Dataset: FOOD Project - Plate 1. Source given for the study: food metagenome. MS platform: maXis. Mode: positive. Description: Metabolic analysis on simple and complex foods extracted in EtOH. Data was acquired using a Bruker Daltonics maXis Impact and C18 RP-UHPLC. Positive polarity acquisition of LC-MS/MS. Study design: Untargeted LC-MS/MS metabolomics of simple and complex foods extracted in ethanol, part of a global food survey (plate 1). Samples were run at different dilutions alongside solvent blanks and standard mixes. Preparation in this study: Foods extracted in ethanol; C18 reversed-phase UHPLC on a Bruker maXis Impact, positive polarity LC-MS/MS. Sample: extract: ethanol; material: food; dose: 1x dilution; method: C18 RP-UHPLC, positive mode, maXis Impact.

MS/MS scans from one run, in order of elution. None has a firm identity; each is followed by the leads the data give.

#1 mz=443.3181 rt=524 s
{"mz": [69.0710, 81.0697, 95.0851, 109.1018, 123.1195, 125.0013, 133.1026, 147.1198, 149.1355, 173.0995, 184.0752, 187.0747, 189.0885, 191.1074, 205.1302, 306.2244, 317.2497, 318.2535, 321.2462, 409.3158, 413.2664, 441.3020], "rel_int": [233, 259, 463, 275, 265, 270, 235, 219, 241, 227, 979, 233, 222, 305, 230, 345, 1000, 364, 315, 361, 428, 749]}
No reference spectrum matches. No confident formula. Fragments with one fitting formula: 109.1018 C8H13+, 95.0851 C7H11+, 81.0697 C6H9+.

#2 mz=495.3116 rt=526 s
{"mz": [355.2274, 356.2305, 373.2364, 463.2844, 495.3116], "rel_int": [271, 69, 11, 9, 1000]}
C29H44NaO5+; most likely C29H44O5 as [M+Na]+. No structure assigned. Class: Steroids and steroid derivatives.
Peaks: 495.3116 precursor; 373.2364 C21H34NaO4+; 355.2274 C23H31O3+

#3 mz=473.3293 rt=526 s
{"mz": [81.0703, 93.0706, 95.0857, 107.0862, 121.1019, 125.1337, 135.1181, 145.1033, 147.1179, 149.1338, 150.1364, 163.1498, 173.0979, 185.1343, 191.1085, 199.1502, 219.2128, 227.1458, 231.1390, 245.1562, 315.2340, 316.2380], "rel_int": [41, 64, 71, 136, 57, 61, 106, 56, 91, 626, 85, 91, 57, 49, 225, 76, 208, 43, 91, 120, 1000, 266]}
[M+H]+ of C29H44O5; a weak lead is CC(C)C(C)C=CC(C)C1CCC2C(=CC(=O)OC3(C)CCC(C)(O)CC3=O)C(=O)CCC21C or something close to it.
Peaks: 315.2340 C21H31O2+; 231.1390 C15H19O2+; 149.1338 C11H17+; 147.1179 C11H15+; 135.1181 C10H15+; 125.1337 C9H17+; 121.1019 C9H13+; 107.0862 C8H11+; 95.0857 C7H11+; 93.0706 C7H9+; 81.0703 C6H9+

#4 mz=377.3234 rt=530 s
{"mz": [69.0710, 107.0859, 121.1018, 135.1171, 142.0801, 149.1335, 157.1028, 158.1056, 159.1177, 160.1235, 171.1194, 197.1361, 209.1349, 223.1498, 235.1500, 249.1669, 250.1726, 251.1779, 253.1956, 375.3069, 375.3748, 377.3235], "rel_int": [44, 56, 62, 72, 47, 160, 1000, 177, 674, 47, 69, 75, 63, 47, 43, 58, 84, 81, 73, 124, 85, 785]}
Best ion formula, uncertain: C28H41+. Another ion of the same compound would help confirm this.

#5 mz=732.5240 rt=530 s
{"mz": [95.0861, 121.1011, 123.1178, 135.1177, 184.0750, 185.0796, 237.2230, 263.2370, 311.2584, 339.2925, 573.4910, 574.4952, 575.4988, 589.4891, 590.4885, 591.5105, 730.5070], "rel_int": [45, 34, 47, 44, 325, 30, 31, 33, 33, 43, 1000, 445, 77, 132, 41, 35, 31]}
C39H75NO9P+; most likely C39H74NO9P as [M+H]+. No structure assigned.
Peaks: 573.4910 C37H65O4+; 135.1177 C10H15+; 123.1178 C9H15+; 95.0861 C7H11+

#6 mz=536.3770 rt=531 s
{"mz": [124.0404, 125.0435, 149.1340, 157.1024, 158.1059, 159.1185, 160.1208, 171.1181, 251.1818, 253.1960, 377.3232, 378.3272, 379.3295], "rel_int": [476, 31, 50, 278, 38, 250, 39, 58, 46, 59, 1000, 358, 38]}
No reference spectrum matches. No confident formula. Fragments with one fitting formula: 171.1181 C13H15+, 157.1024 C12H13+, 124.0404 C6H6NO2+.

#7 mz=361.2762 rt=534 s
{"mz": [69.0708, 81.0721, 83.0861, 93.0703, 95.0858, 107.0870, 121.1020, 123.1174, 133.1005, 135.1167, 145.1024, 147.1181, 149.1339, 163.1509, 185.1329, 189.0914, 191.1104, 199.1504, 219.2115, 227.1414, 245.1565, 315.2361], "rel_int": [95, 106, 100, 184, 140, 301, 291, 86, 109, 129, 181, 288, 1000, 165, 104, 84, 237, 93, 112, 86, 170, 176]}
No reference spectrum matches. No confident formula. Fragments with one fitting formula: 147.1181 C11H15+, 145.1024 C11H13+, 135.1167 C10H15+, 123.1174 C9H15+, 121.1020 C9H13+, 95.0858 C7H11+, 93.0703 C7H9+, 83.0861 C6H11+, 69.0708 C5H9+.

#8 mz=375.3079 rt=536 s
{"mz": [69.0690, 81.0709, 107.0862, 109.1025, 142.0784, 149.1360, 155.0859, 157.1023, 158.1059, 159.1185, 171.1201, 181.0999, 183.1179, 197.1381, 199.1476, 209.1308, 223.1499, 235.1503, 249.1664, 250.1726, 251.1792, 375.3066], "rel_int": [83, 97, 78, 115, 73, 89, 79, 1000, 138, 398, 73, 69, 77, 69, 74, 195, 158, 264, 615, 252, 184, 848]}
Best ion formula, uncertain: C28H39+. Another ion of the same compound would help confirm this.
Peaks: 375.3066 precursor; 251.1792 C19H23+; 223.1499 C17H19+; 183.1179 C14H15+; 157.1023 C12H13+; 155.0859 C12H11+; 109.1025 C8H13+; 107.0862 C8H11+; 81.0709 C6H9+

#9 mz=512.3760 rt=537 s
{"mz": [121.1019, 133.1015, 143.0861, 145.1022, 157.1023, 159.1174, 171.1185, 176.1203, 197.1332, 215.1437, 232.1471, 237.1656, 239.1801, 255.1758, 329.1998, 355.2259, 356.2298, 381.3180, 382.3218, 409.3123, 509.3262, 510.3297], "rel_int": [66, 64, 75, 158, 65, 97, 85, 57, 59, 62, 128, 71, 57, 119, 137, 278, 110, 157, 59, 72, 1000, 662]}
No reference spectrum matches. No confident formula. Fragments with one fitting formula: 159.1174 C12H15+, 157.1023 C12H13+, 145.1022 C11H13+, 143.0861 C11H11+, 133.1015 C10H13+, 121.1019 C9H13+.

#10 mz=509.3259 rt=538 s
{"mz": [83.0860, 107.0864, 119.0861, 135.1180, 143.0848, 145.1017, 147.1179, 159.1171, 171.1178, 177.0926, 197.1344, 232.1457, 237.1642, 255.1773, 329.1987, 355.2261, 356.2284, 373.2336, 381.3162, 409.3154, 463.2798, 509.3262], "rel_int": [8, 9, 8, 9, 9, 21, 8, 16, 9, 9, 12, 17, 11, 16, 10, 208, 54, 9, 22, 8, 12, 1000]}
Best ion formula, uncertain: C30H46NaO5+.
Peaks: 509.3262 precursor; 381.3162 C27H41O+; 237.1642 C18H21+; 171.1178 C13H15+; 159.1171 C12H15+; 145.1017 C11H13+; 135.1180 C10H15+; 119.0861 C9H11+; 107.0864 C8H11+; 83.0860 C6H11+

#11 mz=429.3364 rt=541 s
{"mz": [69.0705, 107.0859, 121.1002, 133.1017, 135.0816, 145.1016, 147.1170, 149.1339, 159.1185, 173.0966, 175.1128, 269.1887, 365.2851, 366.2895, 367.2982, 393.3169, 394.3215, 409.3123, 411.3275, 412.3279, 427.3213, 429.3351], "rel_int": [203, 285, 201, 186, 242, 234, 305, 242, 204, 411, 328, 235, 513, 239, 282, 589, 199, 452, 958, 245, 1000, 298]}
The ion is C28H45O3+.
Peaks: 429.3351 precursor; 411.3275 C28H43O2+ loss of H2O; 393.3169 C28H41O+ loss of 2 H2O; 365.2851 C26H37O+ loss of C2H8O2; 175.1128 C12H15O+; 173.0966 C12H13O+; 149.1339 C11H17+; 147.1170 C11H15+; 145.1016 C11H13+; 135.0816 C9H11O+; 133.1017 C10H13+; 107.0859 C8H11+; 69.0705 C5H9+

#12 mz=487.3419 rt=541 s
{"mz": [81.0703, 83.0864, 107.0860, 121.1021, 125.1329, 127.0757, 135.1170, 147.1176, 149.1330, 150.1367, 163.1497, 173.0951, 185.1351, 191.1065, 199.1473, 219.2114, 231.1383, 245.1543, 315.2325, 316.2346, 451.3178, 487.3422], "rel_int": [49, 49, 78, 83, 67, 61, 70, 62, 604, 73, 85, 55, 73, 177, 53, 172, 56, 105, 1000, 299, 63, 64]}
Best ion formula, uncertain: C30H47O5+.
Peaks: 487.3422 precursor; 315.2325 C21H31O2+; 245.1543 C16H21O2+; 231.1383 C15H19O2+; 219.2114 C16H27+; 191.1065 C12H15O2+; 149.1330 C11H17+; 147.1176 C11H15+; 135.1170 C10H15+; 127.0757 C7H11O2+; 125.1329 C9H17+; 121.1021 C9H13+; 107.0860 C8H11+; 83.0864 C6H11+; 81.0703 C6H9+

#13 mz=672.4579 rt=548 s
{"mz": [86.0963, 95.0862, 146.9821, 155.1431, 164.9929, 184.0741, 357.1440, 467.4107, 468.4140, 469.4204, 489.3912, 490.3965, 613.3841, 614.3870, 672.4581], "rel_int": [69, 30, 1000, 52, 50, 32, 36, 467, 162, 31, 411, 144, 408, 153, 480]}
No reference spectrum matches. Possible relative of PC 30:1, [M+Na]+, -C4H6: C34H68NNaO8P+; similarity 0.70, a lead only. No confident formula. Neutral losses: C3H9N to 613.3841. Fragments with one fitting formula: 86.0963 C5H12N+.

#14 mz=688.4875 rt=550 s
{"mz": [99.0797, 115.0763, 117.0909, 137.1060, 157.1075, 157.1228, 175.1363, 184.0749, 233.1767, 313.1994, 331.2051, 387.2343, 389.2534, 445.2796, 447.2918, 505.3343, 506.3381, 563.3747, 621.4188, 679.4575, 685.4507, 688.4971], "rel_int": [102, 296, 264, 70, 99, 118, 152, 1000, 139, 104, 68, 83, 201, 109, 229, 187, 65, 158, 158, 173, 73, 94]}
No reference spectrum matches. No confident formula. Fragments with one fitting formula: 157.1228 C9H17O2+, 115.0763 C6H11O2+.

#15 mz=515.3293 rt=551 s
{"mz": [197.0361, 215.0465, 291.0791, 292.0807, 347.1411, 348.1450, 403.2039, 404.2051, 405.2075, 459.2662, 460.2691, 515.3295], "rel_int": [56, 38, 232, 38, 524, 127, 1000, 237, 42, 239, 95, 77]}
C31H48O4P+; most likely C31H47O4P as [M+H]+. No structure assigned.
Peaks: 515.3295 precursor; 459.2662 C27H40O4P+ loss of C4H8; 403.2039 C23H32O4P+; 347.1411 C19H24O4P+; 291.0791 C15H16O4P+; 197.0361 C9H10O3P+
Ranked candidates for C31H47O4P [M+H]+: 6% CC(=O)CP(=O)(Oc1ccc(C(C)(C)C)cc1C(C)(C)C)Oc1ccc(C(C)(C)C)cc1C(C)(C)C (in silico); 6% CC(C)(C)c1cc2c(c(C(C)(C)C)c1)OP(=O)(O)Oc1c(cc(C(C)(C)C)cc1C(C)(C)C)CCC2; 88% something else
